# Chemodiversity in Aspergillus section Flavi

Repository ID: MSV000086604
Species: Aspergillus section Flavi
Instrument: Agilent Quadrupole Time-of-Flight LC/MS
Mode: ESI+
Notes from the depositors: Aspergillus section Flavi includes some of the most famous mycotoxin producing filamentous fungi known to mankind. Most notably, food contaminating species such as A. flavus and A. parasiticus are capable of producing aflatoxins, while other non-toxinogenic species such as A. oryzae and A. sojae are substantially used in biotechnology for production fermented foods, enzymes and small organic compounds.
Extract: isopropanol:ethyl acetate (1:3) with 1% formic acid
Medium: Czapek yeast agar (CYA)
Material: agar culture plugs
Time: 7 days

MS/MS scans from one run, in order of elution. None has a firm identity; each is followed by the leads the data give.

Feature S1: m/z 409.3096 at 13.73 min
409.310	100 [precursor]
391.300	8 [C28H39O+]
379.297	8 [C27H39O+]
285.186	8
249.166	8
187.109	10
125.132	10 [C9H17+]
111.078	8
95.085	12 [C7H11+]
69.070	13 [C5H9+]
Annotation: Tentative composition C28H41O2+.
Ranked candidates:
- 5,8-Epidioxyergosta-6,9(11),22-trien-3-ol, CC(C)C(C)C=CC(C)C1CCC2C34C=CC5(CC(O)CCC5(C)C3=CCC12C)OO4 as [M+H-H2O]+: 8%
- 3-hydroxyl-(22E, 24R)-ergosta-5,8,14,22-tetraen-7-one, CC(C)C(C)C=CC(C)C1CC=C2C3=C(CCC21C)C1(C)CCC(O)CC1=CC3=O as [M+H]+: 6%
- 3beta,14beta-dihydroxyergosta-5,8,22-trien-7-one, CC(C)C(C)C=CC(C)C1CCC2(O)C3=C(CCC12C)C1(C)CCC(O)CC1=CC3=O as [M+H-H2O]+: 4%
- none of these: 82%

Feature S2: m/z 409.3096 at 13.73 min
409.310	76 [precursor]
267.173	24 [C19H23O+]
217.120	24
215.143	47 [C15H19O+]
206.094	23
193.159	32 [C13H21O+]
95.085	29 [C7H11+]
81.070	27 [C6H9+]
69.069	100 [C5H9+]
57.069	72 [C4H9+]
Annotation: Tentative composition C28H41O2+.

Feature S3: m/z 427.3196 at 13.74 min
427.318	45 [precursor]
409.311	60 [C28H41O2+]
267.176	22
203.106	25 [C13H15O2+]
189.128	100 [C13H17O+]
187.114	28
109.101	28 [C8H13+]
97.065	34 [C6H9O+]
81.069	19 [C6H9+]
69.070	61 [C5H9+]
Annotation: Tentative composition C28H43O3+.

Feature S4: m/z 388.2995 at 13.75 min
388.299	100 [precursor]
315.231	10
264.174	4 [C19H22N+]
245.225	4 [C18H29+]
224.143	63 [C16H18N+]
216.185	4
173.114	4
172.112	49 [C12H14N+]
57.070	7 [C4H9+]
55.054	6 [C4H7+]
Annotation: Composition C28H38N+; not identified further. This scan alone may not settle the call.

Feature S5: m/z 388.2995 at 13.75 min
196.112	47 [C14H14N+]
182.095	52 [C13H12N+]
172.111	87 [C12H14N+]
144.080	43 [C10H10N+]
130.065	100 [C9H8N+]
107.086	91 [C8H11+]
91.053	37
81.070	51 [C6H9+]
79.054	34 [C6H7+]
55.054	35 [C4H7+]
Annotation: Tentative composition C28H38N+. This scan alone may not settle the call.

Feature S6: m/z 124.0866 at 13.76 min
66.033	7 [C4H4N+]
51.940	11
42.033	100 [C2H4N+]
Annotation: C6H10N3+; most likely C6H9N3 as [M+H]+. No structure assigned.
Ranked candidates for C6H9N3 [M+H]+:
- 2-amino-4,6-dimethylpyrimidine, Cc1cc(C)nc(N)n1: 34%
- 2,5-dimethylpyrimidin-4-amine, Cc1ncc(C)c(N)n1: 8%
- benzene-1,3,5-triamine, Nc1cc(N)cc(N)c1: 5%
- none of these: 53%

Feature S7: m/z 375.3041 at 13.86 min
235.150	21
233.132	20 [C18H17+]
219.114	15
197.131	22 [C15H17+]
196.125	15 [C15H16+•]
165.068	22
69.069	100 [C5H9+]
58.071	14
55.053	31 [C4H7+]
41.038	18 [C3H5+]
Annotation: Tentative composition C28H39+. This scan alone may not settle the call.

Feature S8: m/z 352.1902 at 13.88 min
238.086	31 [C15H12NO2+]
216.065	90 [C12H10NO3+]
216.030	24
213.078	46 [C13H11NO2+•]
212.072	36
210.091	23 [C14H12NO+]
199.063	100 [C12H9NO2+•]
162.056	22
160.072	26
103.052	19
Annotation: Tentative composition C22H26NO3+.

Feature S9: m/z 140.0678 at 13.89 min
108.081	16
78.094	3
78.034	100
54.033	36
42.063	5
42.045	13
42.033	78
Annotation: Tentative composition C5H11NNaO2+. This scan alone may not settle the call.

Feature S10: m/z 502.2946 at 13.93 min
502.296	11 [precursor]
444.254	22 [C29H34NO3+]
266.151	3
250.158	6 [C18H20N+]
231.137	7 [C15H19O2+]
214.121	100 [C14H16NO+]
199.098	4
185.082	3
149.057	3
43.053	4
Annotation: Tentative composition C32H40NO4+. Likely class: Naphthopyrans.

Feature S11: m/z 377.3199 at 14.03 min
159.116	59 [C12H15+]
158.102	13
157.101	100 [C12H13+]
155.084	9 [C12H11+]
142.076	22 [C11H10+•]
107.086	35 [C8H11+]
93.069	15 [C7H9+]
69.068	44
57.070	15 [C4H9+]
55.054	28 [C4H7+]
Annotation: Tentative composition C28H41+. This scan alone may not settle the call.

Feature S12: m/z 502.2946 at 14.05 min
502.294	65 [precursor]
484.280	3
444.252	28 [C29H34NO3+]
426.239	6 [C29H32NO2+]
388.869	3
289.179	23 [C18H25O3+]
271.165	4
231.138	60 [C15H19O2+]
214.121	100 [C14H16NO+]
184.075	3
Annotation: Tentative composition C32H40NO4+. Likely class: Naphthopyrans.

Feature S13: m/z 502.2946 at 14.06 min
502.292	5 [precursor]
445.257	2
444.252	16 [C29H34NO3+]
409.309	3
231.137	36 [C15H19O2+]
229.120	2
217.121	3
215.128	3
214.122	100 [C14H16NO+]
198.127	2
Annotation: Tentative composition C32H40NO4+. Likely class: Naphthopyrans.

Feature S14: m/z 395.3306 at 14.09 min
196.125	10
165.067	9
154.065	12
144.093	14 [C11H12+•]
119.085	9 [C9H11+]
83.085	12 [C6H11+]
81.070	16 [C6H9+]
69.070	100 [C5H9+]
43.053	10
41.038	21 [C3H5+]
Annotation: Composition C28H43O+; not identified further. This scan alone may not settle the call.
Ranked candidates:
- Cerevisterol, CC(C)C(C)C=CC(C)C1CCC2C3=CC(O)C4(O)CC(O)CCC4(C)C3CCC21C as [M+H-2H2O]+: 30%
- dehydroergosterol, CC(C)C(C)C=CC(C)C1CCC2C3=CC=C4CC(O)CCC4(C)C3=CCC21C as [M+H]+: 15%
- CC(C)C(C)C=CC(C)C1C(O)CC2C3=CC=C4CC(O)CCC4(C)C3CCC21C as [M+H-H2O]+: 7%
- 5,6-Epoxyergosterol, CC(C)C(C)C=CC(C)C1CCC2C3=CC4OC45CC(O)CCC5(C)C3CCC21C as [M+H-H2O]+: 5%
- none of these: 43%

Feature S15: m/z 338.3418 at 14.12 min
97.101	17 [C7H13+]
95.085	14 [C7H11+]
79.054	15 [C6H7+]
72.081	15 [C4H10N+]
69.069	69 [C5H9+]
67.053	23 [C5H7+]
57.070	100 [C4H9+]
55.054	89 [C4H7+]
43.054	70 [C3H7+]
41.038	18 [C3H5+]
Annotation: C22H44NO+; most likely C22H43NO as [M+H]+. No structure assigned. Likely class: Fatty Acyls.

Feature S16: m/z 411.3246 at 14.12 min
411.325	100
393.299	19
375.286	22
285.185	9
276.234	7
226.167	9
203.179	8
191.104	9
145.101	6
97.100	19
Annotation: Tentative composition C28H43O2+.

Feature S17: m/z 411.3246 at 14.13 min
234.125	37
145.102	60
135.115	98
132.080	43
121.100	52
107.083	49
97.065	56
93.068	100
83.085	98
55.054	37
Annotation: Tentative composition C28H43O2+.

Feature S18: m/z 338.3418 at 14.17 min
97.100	25 [C7H13+]
95.085	37 [C7H11+]
93.069	17 [C7H9+]
86.060	33 [C4H8NO+]
83.085	28 [C6H11+]
69.070	55 [C5H9+]
67.054	15 [C5H7+]
57.070	76 [C4H9+]
55.054	52 [C4H7+]
43.054	100 [C3H7+]
Annotation: C22H44NO+; most likely C22H43NO as [M+H]+. No structure assigned. Likely class: Fatty Acyls.

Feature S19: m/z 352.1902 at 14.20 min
352.191	83 [precursor]
335.188	18 [C22H25NO2+•]
306.150	10 [C20H20NO2+]
272.130	16
270.113	13 [C16H16NO3+]
254.078	23
244.096	24 [C14H14NO3+]
238.087	28
230.082	28 [C13H12NO3+]
216.066	100 [C12H10NO3+]
Annotation: Tentative composition C22H26NO3+.

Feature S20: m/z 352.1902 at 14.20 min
280.131	13 [C18H18NO2+]
264.100	18 [C17H14NO2+]
216.066	100 [C12H10NO3+]
213.076	18
200.071	25 [C12H10NO2+]
199.061	25
198.055	26 [C12H8NO2+]
171.067	28 [C11H9NO+•]
143.048	16 [C10H7O+]
115.053	20 [C9H7+]
Annotation: Tentative composition C22H26NO3+.

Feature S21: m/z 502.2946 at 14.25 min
502.295	13 [precursor]
445.259	4
444.520	12
444.254	32 [C29H34NO3+]
289.178	22 [C18H25O3+]
265.960	5
231.138	65 [C15H19O2+]
217.118	7
214.122	100 [C14H16NO+]
200.144	5 [C14H18N+]
Annotation: Tentative composition C32H40NO4+. Likely class: Naphthopyrans.

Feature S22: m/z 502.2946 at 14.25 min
502.295	6 [precursor]
484.287	5
444.254	19 [C29H34NO3+]
433.223	5
231.137	18 [C15H19O2+]
214.121	100 [C14H16NO+]
188.083	8
162.997	4
158.058	5
70.070	6
Annotation: Tentative composition C32H40NO4+. Likely class: Naphthopyrans.

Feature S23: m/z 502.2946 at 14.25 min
302.191	8 [C22H24N+]
231.138	17 [C15H19O2+]
229.123	8 [C15H17O2+]
215.126	7
214.122	100 [C14H16NO+]
186.130	8
179.086	11 [C14H11+]
171.103	9
130.062	8
41.027	8
Annotation: Tentative composition C32H40NO4+. This scan alone may not settle the call.

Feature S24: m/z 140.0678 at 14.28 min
79.017	29
53.002	100 [C3HO+]
41.038	98 [C3H5+]
41.024	69
Annotation: Tentative composition C5H11NNaO2+. This scan alone may not settle the call.

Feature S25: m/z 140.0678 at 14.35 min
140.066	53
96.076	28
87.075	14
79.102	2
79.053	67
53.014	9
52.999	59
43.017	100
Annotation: By mass alone: 43.017 C2H3O+. Formula: undetermined. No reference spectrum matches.

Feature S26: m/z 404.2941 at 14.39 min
404.295	100 [precursor]
386.283	12 [C28H36N+]
308.198	3 [C21H26NO+]
264.177	17
259.137	6 [C19H17N+•]
169.087	3 [C12H11N+•]
158.097	11 [C11H12N+]
143.071	4
130.065	10 [C9H8N+]
69.070	12 [C5H9+]
Annotation: Tentative composition C28H38NO+.
Ranked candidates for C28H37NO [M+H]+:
- Dihydrotubingensin B, CC(C)C12CCC3(C)C(C)CCC(O)C3(CC1)C1=C2Cc2[nH]c3ccccc3c2C1: 8%
- CC12CCC(O)CC1CCC1C2CCC2(C)C(c3ccc4cnccc4c3)CCC12: 6%
- none of these: 86%

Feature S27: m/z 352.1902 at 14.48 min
254.082	25
239.095	28 [C15H13NO2+•]
224.069	74 [C14H10NO2+]
216.066	100
213.079	34
212.070	56 [C13H10NO2+]
206.098	27
200.070	53 [C12H10NO2+]
199.064	30
198.054	25 [C12H8NO2+]
Annotation: Tentative composition C22H26NO3+.

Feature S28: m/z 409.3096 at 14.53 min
189.090	21 [C12H13O2+]
183.117	16 [C14H15+]
161.097	31 [C11H13O+]
133.101	21 [C10H13+]
109.103	25
83.085	26 [C6H11+]
79.056	25
69.069	100 [C5H9+]
57.069	16 [C4H9+]
55.054	56 [C4H7+]
Annotation: Tentative composition C28H41O2+.

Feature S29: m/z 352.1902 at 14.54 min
352.188	96 [precursor]
296.125	26
279.119	14
253.106	10
250.152	6
244.095	15 [C14H14NO3+]
230.083	20
216.065	100 [C12H10NO3+]
199.060	15
159.116	23 [C12H15+]
Annotation: Composition C22H26NO3+; not identified further. This scan alone may not settle the call.

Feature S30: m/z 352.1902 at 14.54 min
212.071	33 [C13H10NO2+]
199.062	100 [C12H9NO2+•]
198.054	47 [C12H8NO2+]
170.060	34 [C11H8NO+]
142.063	60
105.069	30 [C8H9+]
93.070	44 [C7H9+]
81.071	35 [C6H9+]
67.053	30 [C5H7+]
42.035	34 [C2H4N+]
Annotation: Tentative composition C22H26NO3+. This scan alone may not settle the call.
